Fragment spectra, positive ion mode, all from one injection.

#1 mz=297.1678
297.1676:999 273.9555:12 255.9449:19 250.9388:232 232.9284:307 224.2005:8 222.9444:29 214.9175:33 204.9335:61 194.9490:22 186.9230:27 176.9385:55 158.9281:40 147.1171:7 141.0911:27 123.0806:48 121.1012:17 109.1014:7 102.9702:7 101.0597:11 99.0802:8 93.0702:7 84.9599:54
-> Reads as inorganic or metal-containing ion. tR 213 s.

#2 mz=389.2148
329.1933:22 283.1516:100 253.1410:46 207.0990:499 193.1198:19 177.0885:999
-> Ion C15H29N6O6+, likely [M+H]+ of C15H28N6O6; structure open. tR 215 s.
Assigned peaks: 177.0885 C7H9N6+ | 207.0990 C8H11N6O+ | 253.1410 C10H17N6O2+ | 283.1516 C11H19N6O3+
Structure candidates for C15H28N6O6 [M+H]+, most likely first: COCN(COC)c1nc(N(COC)COC)nc(N2COC(C)OC2)n1 (10%) | COCN(COC)c1nc(N(COC)COC)nc(N(COC)C(C)=O)n1 (in silico) (3%) | something else (87%)

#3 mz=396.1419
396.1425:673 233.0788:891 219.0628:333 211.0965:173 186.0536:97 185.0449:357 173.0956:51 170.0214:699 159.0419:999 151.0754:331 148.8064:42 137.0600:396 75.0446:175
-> By mass alone: 75.0446 C3H7O2+. Ranked ion formulas (unconfirmed): C20H23NNaO6+ 0.31; C15H27NO9P+ 0.22. tR 221 s.

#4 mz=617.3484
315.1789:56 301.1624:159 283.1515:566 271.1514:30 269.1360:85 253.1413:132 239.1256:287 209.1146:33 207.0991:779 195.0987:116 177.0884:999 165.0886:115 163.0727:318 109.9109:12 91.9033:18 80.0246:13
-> Ion formula probably C23H45N12O8+. tR 221 s.
Assigned peaks: 163.0727 C6H7N6+ | 165.0886 C6H9N6+ | 177.0884 C7H9N6+ | 207.0991 C8H11N6O+ | 239.1256 C9H15N6O2+ | 253.1413 C10H17N6O2+ | 269.1360 C10H17N6O3+ | 301.1624 C11H21N6O4+
Structure candidates for C23H44N12O8 [M+H]+, most likely first: COCN(COC)c1nc(NCNc2nc(N(COC)COC)nc(N(COC)COC)n2)nc(N(COC)COC)n1 (21%) | something else (79%)

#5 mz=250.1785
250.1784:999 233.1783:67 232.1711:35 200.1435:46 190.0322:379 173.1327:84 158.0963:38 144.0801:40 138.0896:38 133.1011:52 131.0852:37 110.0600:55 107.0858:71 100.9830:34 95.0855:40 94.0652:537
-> Tentatively 13-aminotridec-8-enoic acid, NCCCCC=CCCCCCCC(=O)O or a related isomer (C13H25NO2, [M+Na]+). Class: Fatty Acyls. This ion alone may not settle the call. tR 222 s.
Assigned peaks: 94.0652 C6H8N+ | 95.0855 C7H11+ | 107.0858 C8H11+ | 110.0600 C6H8NO+ | 131.0852 C10H11+ | 133.1011 C10H13+ | 138.0896 C6H13NNaO+ | 173.1327 C13H17+ (loss of H8NNaO2) | 250.1784 C13H25NNaO2+ precursor

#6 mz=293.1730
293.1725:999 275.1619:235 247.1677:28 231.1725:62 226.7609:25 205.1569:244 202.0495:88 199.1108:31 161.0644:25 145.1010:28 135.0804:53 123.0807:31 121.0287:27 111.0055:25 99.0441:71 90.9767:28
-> Ion C15H26NaO4+, likely [M+Na]+ of C15H26O4; structure open. tR 223 s.
Assigned peaks: 99.0441 C5H7O2+ | 111.0055 C3H4NaO3+ | 121.0287 C7H5O2+ | 123.0807 C8H11O+ | 135.0804 C9H11O+ | 145.1010 C11H13+ | 205.1569 C12H22NaO+ (loss of C3H4O3) | 231.1725 C14H24NaO+ (loss of CH2O3) | 247.1677 C14H24NaO2+ (loss of CH2O2) | 275.1619 C15H24NaO3+ (loss of H2O) | 293.1725 C15H26NaO4+ precursor

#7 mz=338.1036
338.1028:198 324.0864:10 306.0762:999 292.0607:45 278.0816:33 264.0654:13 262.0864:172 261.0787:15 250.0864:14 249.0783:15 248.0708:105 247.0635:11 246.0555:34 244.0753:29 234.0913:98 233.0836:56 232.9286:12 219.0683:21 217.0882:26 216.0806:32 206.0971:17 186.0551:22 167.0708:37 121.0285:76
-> Ion C19H16NO5+, likely [M+H]+ of C19H15NO5; structure open. tR 241 s.
Assigned peaks: 121.0285 C7H5O2+ | 234.0913 C16H12NO+ | 248.0708 C16H10NO2+ (loss of C3H6O3) | 262.0864 C17H12NO2+ (loss of C2H4O3) | 292.0607 C17H10NO4+ (loss of C2H6O) | 306.0762 C18H12NO4+ (loss of CH4O) | 338.1028 C19H16NO5+ precursor

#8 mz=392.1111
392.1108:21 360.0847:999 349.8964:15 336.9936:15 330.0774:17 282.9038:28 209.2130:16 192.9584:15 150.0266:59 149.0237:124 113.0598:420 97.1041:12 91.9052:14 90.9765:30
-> Mass differences fit CH4O to 360.0847. By mass alone: 113.0598 C6H9O2+. Ranked ion formulas (unconfirmed): C20H19NNaO6+ 0.26. tR 241 s.

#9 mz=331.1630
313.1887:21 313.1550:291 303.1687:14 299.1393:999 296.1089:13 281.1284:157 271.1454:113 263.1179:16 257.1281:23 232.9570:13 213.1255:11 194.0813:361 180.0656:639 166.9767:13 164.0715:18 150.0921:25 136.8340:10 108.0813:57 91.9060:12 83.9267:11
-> Ion formula probably C16H24N2NaO4+. tR 244 s.

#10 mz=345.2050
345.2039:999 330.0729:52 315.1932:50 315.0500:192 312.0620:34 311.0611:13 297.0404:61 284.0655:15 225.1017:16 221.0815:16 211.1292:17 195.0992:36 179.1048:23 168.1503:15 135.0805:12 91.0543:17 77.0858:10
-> Ion formula probably C19H30NaO4+. This ion alone may not settle the call. tR 244 s.

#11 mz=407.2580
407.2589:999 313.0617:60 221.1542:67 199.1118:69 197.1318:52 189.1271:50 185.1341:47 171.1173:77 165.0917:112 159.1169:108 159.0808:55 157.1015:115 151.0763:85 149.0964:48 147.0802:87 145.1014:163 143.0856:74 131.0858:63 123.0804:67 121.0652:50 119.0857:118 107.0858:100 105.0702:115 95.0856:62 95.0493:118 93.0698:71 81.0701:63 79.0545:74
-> Ion formula probably C27H35O3+. tR 247 s.
Assigned peaks: 79.0545 C6H7+ | 81.0701 C6H9+ | 93.0698 C7H9+ | 95.0493 C6H7O+ | 95.0856 C7H11+ | 105.0702 C8H9+ | 107.0858 C8H11+ | 119.0857 C9H11+ | 121.0652 C8H9O+ | 123.0804 C8H11O+ | 131.0858 C10H11+ | 143.0856 C11H11+ | 145.1014 C11H13+ | 147.0802 C10H11O+ | 149.0964 C10H13O+ | 151.0763 C9H11O2+ | 157.1015 C12H13+ | 159.0808 C11H11O+ | 159.1169 C12H15+ | 165.0917 C10H13O2+ | 171.1173 C13H15+ | 189.1271 C13H17O+ | 199.1118 C14H15O+ | 221.1542 C14H21O2+ | 407.2589 C27H35O3+ precursor

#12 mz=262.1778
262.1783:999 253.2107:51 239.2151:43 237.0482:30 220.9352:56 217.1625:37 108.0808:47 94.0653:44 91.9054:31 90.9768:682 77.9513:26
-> Composition C14H25NNaO2+; not identified further. This ion alone may not settle the call. tR 249 s.

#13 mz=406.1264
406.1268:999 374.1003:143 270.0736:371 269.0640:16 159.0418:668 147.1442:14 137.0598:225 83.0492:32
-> Mass differences fit CH4O to 374.1003. Ranked ion formulas (unconfirmed): C16H25NO9P+ 0.45; C21H21NNaO6+ 0.42. tR 249 s.

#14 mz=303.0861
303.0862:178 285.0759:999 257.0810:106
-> Ion C16H15O6+, likely [M+H]+ of C16H14O6; structure open. tR 252 s.
Assigned peaks: 257.0810 C15H13O4+ (loss of CH2O2) | 285.0759 C16H13O5+ (loss of H2O) | 303.0862 C16H15O6+ precursor

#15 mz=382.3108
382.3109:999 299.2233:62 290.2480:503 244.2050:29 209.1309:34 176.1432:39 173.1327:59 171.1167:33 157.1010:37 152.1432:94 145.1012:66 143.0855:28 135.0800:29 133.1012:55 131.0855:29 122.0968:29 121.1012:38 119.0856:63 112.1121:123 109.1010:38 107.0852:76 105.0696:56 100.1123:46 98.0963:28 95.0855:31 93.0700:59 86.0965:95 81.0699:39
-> Ion formula probably C26H40NO+. tR 252 s.
Assigned peaks: 81.0699 C6H9+ | 86.0965 C5H12N+ | 93.0700 C7H9+ | 95.0855 C7H11+ | 98.0963 C6H12N+ | 100.1123 C6H14N+ | 105.0696 C8H9+ | 107.0852 C8H11+ | 109.1010 C8H13+ | 112.1121 C7H14N+ | 119.0856 C9H11+ | 121.1012 C9H13+ | 122.0968 C8H12N+ | 131.0855 C10H11+ | 133.1012 C10H13+ | 135.0800 C9H11O+ | 143.0855 C11H11+ | 145.1012 C11H13+ | 152.1432 C10H18N+ | 157.1010 C12H13+ | 171.1167 C13H15+ | 173.1327 C13H17+ | 176.1432 C12H18N+ | 290.2480 C19H32NO+ (loss of C7H8) | 382.3109 C26H40NO+ precursor

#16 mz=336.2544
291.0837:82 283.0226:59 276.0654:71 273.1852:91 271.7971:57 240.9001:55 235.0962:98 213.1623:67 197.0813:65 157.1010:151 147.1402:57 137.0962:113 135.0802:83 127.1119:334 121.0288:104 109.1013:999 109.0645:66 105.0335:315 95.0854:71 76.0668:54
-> Ion C20H34NO3+, likely [M+NH4]+ of C20H30O3; structure open. tR 255 s.
Assigned peaks: 95.0854 C7H11+ | 105.0335 C7H5O+ | 109.0645 C7H9O+ | 109.1013 C8H13+ | 121.0288 C7H5O2+ | 127.1119 C8H15O+ | 135.0802 C9H11O+ | 137.0962 C9H13O+ | 157.1010 C12H13+ | 273.1852 C18H25O2+ (loss of C2H9NO)

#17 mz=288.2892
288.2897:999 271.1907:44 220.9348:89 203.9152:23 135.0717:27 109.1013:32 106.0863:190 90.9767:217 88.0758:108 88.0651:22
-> Ion formula probably C17H38NO2+. tR 257 s.

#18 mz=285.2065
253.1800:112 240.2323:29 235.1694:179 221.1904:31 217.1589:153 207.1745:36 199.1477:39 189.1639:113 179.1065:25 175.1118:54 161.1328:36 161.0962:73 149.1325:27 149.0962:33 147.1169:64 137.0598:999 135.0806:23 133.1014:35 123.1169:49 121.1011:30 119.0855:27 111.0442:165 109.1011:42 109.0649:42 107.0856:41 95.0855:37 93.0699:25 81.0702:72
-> Ion C16H29O4+, likely [M+H]+ of C16H28O4; structure open. tR 257 s.
Assigned peaks: 81.0702 C6H9+ | 107.0856 C8H11+ | 109.0649 C7H9O+ | 109.1011 C8H13+ | 111.0442 C6H7O2+ | 123.1169 C9H15+ | 137.0598 C8H9O2+ | 147.1169 C11H15+ | 189.1639 C14H21+ (loss of C2H8O4) | 217.1589 C15H21O+ (loss of CH8O3) | 235.1694 C15H23O2+ (loss of CH6O2) | 253.1800 C15H25O3+ (loss of CH4O)

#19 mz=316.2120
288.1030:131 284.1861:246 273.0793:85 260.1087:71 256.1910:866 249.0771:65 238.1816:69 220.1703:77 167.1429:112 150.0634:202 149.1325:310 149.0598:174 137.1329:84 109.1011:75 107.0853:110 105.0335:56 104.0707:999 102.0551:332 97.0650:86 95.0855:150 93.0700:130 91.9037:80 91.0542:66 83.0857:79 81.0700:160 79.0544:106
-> Ion C16H30NO5+, likely [M+H]+ of C16H29NO5; structure open. Class: Carboxylic acids and derivatives. tR 258 s.
Assigned peaks: 79.0544 C6H7+ | 81.0700 C6H9+ | 83.0857 C6H11+ | 91.0542 C7H7+ | 93.0700 C7H9+ | 95.0855 C7H11+ | 97.0650 C6H9O+ | 102.0551 C4H8NO2+ | 104.0707 C4H10NO2+ | 105.0335 C7H5O+ | 107.0853 C8H11+ | 109.1011 C8H13+ | 137.1329 C10H17+ | 149.0598 C9H9O2+ | 149.1325 C11H17+ | 167.1429 C11H19O+ | 220.1703 C14H22NO+ (loss of C2H8O4) | 256.1910 C14H26NO3+ (loss of C2H4O2) | 284.1861 C15H26NO4+ (loss of CH4O)

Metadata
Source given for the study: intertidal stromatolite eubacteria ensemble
Mass spectrometer: Q Exactive
Preparation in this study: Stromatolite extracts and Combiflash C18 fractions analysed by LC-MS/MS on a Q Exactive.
Setting: intertidal pool
Title: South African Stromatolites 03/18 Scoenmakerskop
